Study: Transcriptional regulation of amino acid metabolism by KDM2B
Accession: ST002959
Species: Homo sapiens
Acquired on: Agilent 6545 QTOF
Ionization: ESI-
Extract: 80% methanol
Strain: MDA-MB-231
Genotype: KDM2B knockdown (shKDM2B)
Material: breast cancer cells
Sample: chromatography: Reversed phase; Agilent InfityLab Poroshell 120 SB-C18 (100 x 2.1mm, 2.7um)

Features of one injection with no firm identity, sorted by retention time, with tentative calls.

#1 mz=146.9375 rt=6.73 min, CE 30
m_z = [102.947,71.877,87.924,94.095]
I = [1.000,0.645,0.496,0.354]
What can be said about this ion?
Likely inorganic or metal-containing ion.

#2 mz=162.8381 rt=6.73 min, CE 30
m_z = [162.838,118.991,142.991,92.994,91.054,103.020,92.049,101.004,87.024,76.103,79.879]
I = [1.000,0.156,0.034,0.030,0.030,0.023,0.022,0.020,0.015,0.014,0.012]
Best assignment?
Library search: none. No confident formula.

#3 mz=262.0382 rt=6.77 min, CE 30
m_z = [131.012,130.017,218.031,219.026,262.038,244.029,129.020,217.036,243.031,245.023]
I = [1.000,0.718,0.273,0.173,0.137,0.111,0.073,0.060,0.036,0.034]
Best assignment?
Likely metal adduct ion.

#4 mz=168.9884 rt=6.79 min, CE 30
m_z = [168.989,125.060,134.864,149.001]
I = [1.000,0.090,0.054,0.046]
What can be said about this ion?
Likely inorganic or metal-containing ion. A better scan would help confirm this.

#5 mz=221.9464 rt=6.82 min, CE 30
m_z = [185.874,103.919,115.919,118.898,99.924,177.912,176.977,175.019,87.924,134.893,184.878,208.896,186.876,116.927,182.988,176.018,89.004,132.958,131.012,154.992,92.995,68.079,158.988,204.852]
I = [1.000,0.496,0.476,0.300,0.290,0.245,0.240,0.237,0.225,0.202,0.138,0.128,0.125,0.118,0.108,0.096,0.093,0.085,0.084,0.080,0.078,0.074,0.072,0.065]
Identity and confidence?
Likely inorganic or metal-containing ion.

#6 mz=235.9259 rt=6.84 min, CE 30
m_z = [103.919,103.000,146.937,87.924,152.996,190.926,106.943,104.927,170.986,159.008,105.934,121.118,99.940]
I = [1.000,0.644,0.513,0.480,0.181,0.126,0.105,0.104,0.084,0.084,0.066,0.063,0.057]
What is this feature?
Likely inorganic or metal-containing ion.

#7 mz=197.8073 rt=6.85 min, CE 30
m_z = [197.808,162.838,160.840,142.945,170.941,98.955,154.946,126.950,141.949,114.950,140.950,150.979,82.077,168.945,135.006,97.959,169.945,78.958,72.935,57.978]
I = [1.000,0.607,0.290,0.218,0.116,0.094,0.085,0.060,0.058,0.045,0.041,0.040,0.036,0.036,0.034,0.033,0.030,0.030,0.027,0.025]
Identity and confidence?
Likely inorganic or metal-containing ion.

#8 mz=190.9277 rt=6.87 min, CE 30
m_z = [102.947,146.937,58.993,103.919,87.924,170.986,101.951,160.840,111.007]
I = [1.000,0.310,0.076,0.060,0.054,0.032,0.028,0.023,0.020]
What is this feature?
Likely inorganic or metal-containing ion.

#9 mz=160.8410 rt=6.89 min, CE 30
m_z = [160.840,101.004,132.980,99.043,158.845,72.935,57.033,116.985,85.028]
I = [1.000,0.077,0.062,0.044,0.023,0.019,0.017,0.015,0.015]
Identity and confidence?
Likely inorganic or metal-containing ion. A better scan would help confirm this.

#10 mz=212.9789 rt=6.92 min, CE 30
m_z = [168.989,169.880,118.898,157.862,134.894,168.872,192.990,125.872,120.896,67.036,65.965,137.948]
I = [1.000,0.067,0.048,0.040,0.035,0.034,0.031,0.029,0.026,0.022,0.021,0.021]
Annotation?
Likely inorganic or metal-containing ion.

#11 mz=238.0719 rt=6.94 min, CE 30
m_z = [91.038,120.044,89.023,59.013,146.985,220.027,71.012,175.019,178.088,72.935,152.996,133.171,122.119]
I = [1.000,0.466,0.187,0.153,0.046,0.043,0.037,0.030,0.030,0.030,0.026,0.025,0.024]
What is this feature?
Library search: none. No confident formula.

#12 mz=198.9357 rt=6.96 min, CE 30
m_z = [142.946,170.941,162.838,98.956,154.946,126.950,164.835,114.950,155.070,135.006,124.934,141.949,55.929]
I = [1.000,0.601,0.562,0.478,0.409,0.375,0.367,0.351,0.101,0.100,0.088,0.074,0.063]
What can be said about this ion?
Likely inorganic or metal-containing ion.

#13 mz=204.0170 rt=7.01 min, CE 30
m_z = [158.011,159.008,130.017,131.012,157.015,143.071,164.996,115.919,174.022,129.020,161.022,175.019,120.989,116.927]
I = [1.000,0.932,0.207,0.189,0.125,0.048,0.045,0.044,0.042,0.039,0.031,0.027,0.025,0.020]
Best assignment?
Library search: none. No confident formula. Mass differences fit CH2O2 to 158.011, C2H2O3 to 130.017.

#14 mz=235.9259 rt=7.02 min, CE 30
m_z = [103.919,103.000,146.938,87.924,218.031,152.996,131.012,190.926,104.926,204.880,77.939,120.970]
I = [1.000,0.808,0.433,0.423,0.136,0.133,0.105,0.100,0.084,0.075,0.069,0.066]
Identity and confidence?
Likely inorganic or metal-containing ion.

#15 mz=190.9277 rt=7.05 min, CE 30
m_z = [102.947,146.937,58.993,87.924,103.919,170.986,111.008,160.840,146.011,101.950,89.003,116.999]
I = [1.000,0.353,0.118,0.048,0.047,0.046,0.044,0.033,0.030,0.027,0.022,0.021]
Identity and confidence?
Likely inorganic or metal-containing ion.
